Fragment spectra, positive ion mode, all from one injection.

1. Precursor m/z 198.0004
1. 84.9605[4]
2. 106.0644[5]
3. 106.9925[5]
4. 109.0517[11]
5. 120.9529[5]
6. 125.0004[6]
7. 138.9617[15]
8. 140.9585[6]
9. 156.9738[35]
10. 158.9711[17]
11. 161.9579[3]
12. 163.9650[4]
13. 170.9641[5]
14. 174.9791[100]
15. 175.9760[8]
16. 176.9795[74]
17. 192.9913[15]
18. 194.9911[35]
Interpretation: Likely inorganic or metal-containing ion. (p = 0.80). Elutes at 302 s.

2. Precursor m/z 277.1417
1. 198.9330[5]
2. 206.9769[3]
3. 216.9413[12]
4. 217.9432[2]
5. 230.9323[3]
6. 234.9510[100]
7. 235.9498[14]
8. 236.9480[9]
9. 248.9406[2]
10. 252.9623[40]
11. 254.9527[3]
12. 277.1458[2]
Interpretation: Likely inorganic or metal-containing ion. (p = 0.80). Elutes at 301 s.

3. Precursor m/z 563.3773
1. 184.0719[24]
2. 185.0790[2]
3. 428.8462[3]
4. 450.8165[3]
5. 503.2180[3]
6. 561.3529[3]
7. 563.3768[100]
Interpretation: Formula candidates: C27H56NaO10+, score 0.11. Elutes at 319 s.

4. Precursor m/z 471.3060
1. 81.0719[5]
2. 84.0824[4]
3. 102.0918[100] <C5H12NO+>
4. 103.0934[7]
5. 123.1168[24] <C9H15+>
6. 128.1071[8] <C7H14NO+>
7. 184.1654[6]
8. 302.1951[5] <C15H28NO5+>
9. 394.8546[4]
10. 412.8723[3]
11. 428.8248[3]
12. 430.8880[8]
13. 431.8903[3]
14. 448.8564[4]
15. 469.2162[3]
16. 471.3068[42] <precursor>
Interpretation: Best ion formula, uncertain: C24H43N2O7+. This scan alone may not settle the call. (p = 0.74). Elutes at 280 s.

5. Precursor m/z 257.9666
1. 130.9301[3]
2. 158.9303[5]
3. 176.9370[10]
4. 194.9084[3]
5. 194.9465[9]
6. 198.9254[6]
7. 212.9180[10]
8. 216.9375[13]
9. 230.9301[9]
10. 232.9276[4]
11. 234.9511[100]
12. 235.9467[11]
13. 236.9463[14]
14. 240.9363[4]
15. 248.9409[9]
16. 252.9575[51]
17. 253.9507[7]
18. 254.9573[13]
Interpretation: Likely inorganic or metal-containing ion. (p = 0.80). Elutes at 298 s.

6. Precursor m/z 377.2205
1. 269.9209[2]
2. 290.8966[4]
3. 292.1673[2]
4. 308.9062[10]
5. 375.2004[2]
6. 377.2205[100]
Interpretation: Best ion formula, uncertain: C24H29N2O2+. This scan alone may not settle the call. Elutes at 312 s.

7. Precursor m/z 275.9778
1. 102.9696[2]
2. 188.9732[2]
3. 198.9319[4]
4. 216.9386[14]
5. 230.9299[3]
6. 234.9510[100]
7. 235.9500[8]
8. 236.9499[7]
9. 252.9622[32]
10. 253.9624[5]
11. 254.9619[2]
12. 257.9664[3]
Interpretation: Likely inorganic or metal-containing ion. (p = 0.80). Elutes at 289 s.

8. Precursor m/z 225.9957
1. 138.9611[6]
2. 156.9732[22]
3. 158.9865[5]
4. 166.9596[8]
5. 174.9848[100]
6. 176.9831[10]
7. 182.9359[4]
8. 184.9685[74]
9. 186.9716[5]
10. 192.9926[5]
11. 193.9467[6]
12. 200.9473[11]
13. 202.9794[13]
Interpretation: Likely inorganic or metal-containing ion. (p = 0.80). Elutes at 292 s.

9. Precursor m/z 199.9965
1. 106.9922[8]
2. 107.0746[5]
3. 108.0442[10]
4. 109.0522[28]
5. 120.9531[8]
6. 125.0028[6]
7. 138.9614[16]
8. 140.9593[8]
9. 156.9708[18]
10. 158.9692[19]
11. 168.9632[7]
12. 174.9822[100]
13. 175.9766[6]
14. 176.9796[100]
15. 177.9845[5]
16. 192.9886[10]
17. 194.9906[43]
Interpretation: Likely inorganic or metal-containing ion. (p = 0.80). Elutes at 302 s.

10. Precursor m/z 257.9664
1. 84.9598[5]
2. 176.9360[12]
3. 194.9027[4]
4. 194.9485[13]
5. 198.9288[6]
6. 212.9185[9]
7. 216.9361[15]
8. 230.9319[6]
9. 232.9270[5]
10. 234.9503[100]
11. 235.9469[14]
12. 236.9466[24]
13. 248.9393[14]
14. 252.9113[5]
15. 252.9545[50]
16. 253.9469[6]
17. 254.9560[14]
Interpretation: Likely inorganic or metal-containing ion. (p = 0.80). Elutes at 304 s.

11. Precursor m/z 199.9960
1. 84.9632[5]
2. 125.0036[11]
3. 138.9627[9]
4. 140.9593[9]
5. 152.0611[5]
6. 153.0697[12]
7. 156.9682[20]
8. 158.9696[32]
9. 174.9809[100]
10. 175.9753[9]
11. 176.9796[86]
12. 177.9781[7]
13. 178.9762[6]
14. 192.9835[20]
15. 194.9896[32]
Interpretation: Likely inorganic or metal-containing ion. (p = 0.80). Elutes at 321 s.

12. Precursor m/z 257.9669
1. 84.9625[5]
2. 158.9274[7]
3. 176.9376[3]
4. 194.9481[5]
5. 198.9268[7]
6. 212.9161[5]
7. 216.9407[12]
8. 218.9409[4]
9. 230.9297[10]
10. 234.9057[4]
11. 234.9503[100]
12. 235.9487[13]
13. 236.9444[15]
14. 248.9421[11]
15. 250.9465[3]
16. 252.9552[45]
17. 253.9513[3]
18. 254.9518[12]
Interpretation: Likely inorganic or metal-containing ion. (p = 0.80). Elutes at 300 s.

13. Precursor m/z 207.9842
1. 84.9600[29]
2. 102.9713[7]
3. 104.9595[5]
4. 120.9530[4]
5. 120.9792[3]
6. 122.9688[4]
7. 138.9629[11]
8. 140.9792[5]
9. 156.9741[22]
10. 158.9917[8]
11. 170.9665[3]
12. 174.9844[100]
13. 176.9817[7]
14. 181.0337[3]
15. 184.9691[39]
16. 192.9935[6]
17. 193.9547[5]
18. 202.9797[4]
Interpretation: Likely inorganic or metal-containing ion. (p = 0.80). Elutes at 270 s.

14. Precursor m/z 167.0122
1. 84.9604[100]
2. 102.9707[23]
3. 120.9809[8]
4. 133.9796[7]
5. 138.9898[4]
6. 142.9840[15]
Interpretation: Likely inorganic or metal-containing ion. (p = 0.80). Elutes at 277 s.

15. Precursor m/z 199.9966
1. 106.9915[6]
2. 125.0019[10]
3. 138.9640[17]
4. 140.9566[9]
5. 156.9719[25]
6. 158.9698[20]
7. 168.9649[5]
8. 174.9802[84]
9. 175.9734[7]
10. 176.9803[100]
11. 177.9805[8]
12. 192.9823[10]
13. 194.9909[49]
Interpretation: Likely inorganic or metal-containing ion. (p = 0.80). Elutes at 322 s.

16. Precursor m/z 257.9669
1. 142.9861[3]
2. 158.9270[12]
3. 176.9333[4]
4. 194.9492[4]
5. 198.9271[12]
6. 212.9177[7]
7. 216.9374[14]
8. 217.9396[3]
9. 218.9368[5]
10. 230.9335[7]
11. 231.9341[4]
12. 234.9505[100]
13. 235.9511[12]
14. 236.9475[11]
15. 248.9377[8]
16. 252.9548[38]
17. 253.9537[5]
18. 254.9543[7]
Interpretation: Likely inorganic or metal-containing ion. (p = 0.80). Elutes at 269 s.

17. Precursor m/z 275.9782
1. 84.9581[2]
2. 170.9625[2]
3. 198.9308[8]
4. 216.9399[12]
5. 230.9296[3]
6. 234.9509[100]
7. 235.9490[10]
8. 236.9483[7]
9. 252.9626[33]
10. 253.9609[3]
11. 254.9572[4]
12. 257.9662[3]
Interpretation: Likely inorganic or metal-containing ion. (p = 0.80). Elutes at 291 s.

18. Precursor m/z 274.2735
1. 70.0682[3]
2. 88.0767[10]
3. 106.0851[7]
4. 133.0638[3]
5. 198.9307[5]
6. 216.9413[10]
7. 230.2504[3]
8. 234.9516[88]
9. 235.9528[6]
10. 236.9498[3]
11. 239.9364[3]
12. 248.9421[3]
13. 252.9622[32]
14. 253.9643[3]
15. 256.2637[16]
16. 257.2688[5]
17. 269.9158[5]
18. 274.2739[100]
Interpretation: Composition C16H36NO2+; not identified further. Some main peaks are unassigned, so the spectrum may be mixed. Elutes at 312 s.

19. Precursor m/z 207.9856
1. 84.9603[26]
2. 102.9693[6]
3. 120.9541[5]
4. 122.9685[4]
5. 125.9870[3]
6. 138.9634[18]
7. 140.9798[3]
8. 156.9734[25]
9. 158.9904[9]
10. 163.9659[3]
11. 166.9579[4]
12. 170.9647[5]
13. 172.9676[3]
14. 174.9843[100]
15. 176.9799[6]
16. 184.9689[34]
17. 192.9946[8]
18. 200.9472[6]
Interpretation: Likely inorganic or metal-containing ion. (p = 0.80). Elutes at 266 s.

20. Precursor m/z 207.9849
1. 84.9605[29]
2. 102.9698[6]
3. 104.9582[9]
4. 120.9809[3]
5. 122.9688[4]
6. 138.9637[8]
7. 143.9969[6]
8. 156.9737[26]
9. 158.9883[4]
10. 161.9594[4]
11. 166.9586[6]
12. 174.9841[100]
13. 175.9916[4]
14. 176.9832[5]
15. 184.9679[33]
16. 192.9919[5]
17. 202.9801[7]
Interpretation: Likely inorganic or metal-containing ion. (p = 0.80). Elutes at 271 s.

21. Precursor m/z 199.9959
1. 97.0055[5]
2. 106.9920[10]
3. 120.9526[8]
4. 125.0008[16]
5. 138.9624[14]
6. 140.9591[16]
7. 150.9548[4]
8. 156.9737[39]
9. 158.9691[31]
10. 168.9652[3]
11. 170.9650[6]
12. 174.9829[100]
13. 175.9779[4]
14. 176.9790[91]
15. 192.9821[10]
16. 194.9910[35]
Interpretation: Likely inorganic or metal-containing ion. (p = 0.80). Elutes at 279 s.

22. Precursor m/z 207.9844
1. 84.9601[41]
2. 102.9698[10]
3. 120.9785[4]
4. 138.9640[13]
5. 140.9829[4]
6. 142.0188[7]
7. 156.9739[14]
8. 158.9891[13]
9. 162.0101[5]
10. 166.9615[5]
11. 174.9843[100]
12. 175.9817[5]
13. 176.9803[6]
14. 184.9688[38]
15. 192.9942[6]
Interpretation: Likely inorganic or metal-containing ion. (p = 0.80). Elutes at 306 s.

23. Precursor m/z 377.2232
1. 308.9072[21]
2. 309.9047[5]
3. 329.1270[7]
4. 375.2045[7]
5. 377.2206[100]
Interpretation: Best ion formula, uncertain: C24H29N2O2+. This scan alone may not settle the call. Elutes at 302 s.

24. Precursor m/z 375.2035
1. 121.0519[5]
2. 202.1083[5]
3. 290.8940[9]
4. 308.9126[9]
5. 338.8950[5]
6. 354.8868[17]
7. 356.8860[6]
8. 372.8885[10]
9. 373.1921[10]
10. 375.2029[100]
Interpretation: Composition C22H28N2NaO2+; not identified further. This ion alone may not settle the call. Elutes at 282 s.

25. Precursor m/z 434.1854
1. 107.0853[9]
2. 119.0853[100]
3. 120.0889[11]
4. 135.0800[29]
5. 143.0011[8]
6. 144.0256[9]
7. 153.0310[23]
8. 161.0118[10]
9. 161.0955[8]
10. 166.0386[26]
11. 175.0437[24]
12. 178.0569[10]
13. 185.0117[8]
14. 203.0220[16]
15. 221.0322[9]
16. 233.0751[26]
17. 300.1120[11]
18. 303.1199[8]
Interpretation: Unassigned. Elutes at 343 s.

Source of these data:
Organism or sample type: Mus musculus
Mass spectrometer: impact
Preparation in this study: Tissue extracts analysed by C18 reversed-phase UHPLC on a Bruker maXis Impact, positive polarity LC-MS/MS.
Sample: treatment: GBS colonization; material: cervix; method: C18 RP-UHPLC positive maXis Impact
